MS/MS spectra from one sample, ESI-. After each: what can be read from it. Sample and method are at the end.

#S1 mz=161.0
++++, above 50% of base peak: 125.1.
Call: Best ion formula, uncertain: C6H3Cl2O-. Possibly formed in the source. Observed at 47.7 min. CE 35.

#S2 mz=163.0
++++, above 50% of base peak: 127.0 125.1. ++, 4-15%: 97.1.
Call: Reads as inorganic or metal-containing ion. A better scan would help confirm this. Observed at 47.7 min. CE 35.

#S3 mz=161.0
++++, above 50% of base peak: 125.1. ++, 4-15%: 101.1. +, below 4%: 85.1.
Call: Best ion formula, uncertain: C6H3Cl2O-. Possibly formed in the source. Observed at 47.7 min. CE 35.

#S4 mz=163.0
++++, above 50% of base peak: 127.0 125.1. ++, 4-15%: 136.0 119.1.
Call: Reads as inorganic or metal-containing ion. A better scan would help confirm this. Observed at 47.8 min. CE 35.

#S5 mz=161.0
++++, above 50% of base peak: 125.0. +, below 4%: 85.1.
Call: Ion formula C6H3Cl2O-; adduct and structure open. Possibly formed in the source. Observed at 47.8 min. CE 35.

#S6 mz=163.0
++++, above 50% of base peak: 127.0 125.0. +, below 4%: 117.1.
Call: Reads as inorganic or metal-containing ion. A better scan would help confirm this. Observed at 47.8 min. CE 35.

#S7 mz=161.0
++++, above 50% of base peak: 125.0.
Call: Best ion formula, uncertain: C6H3Cl2O-. Possibly formed in the source. Observed at 47.9 min. CE 35.

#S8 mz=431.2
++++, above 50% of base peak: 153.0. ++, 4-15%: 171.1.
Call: Tentatively the lipid LPA 18:3 (C21H37O7P, [M-H]-). A better scan would help confirm this. Observed at 47.9 min. CE 35.

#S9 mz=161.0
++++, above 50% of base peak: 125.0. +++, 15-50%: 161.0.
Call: Best ion formula, uncertain: C6H3Cl2O-. Possibly formed in the source. Observed at 47.9 min. CE 35.

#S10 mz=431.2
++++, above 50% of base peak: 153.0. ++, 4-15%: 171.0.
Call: Tentatively the lipid LPA 18:3 (C21H37O7P, [M-H]-). A better scan would help confirm this. Observed at 47.9 min. CE 35.

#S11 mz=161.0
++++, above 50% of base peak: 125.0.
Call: Best ion formula, uncertain: C6H3Cl2O-. Possibly formed in the source. Observed at 47.9 min. CE 35.

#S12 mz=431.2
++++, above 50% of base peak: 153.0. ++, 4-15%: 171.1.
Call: Best ion formula, uncertain: C21H36O7P-. A better scan would help confirm this. Observed at 48.0 min. CE 35.

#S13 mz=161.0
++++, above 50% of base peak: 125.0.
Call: Best ion formula, uncertain: C6H3Cl2O-. Possibly formed in the source. Observed at 48.0 min. CE 35.

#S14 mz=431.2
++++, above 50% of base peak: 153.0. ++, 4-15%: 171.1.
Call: Tentatively the lipid LPA 18:3 (C21H37O7P, [M-H]-). A better scan would help confirm this. Observed at 48.0 min. CE 35.

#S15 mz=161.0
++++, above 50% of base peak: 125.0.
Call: Best ion formula, uncertain: C6H3Cl2O-. Possibly formed in the source. Observed at 48.0 min. CE 35.

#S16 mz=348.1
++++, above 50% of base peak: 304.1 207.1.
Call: Tentatively Ampicillin, CC1(C)SC2C(NC(=O)C(N)c3ccccc3)C(=O)N2C1C(=O)O or a related isomer (C16H19N3O4S, [M-H]-). A better scan would help confirm this. Observed at 48.0 min. CE 35.
Structure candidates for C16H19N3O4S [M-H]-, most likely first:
  Ampicillin, CC1(C)SC2C(NC(=O)C(N)c3ccccc3)C(=O)N2C1C(=O)O: 0.56
  CC1(C)SC2CN(NC(=O)Cc3ccccc3)C(=O)N2C1C(=O)O: 0.03
  CC1(C(=O)O)CSC2C(NC(=O)C(N)c3ccccc3)C(=O)N2C1: 0.03
  none of these: 0.38

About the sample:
Listed for the study as a whole: Jatropha curcas, blank sample
MS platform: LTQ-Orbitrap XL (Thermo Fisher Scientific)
Run details: dev stage: stage 1 (female flower-buds); isolate: KDRI2022_SE15_JC0001; tissue: fruit; organism: Jatropha curcas
Dataset: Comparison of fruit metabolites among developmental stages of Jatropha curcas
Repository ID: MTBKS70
